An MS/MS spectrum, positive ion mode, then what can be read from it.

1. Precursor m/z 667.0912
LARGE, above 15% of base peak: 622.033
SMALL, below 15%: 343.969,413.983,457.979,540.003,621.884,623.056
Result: Losses from the precursor: C2H7N to 622.033. Formula: undetermined. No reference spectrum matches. RT = 2.2 min

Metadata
Species named by the depositors: Coral
MS platform: Q Exactive
Material: whole coral
Title: Coral Organelles
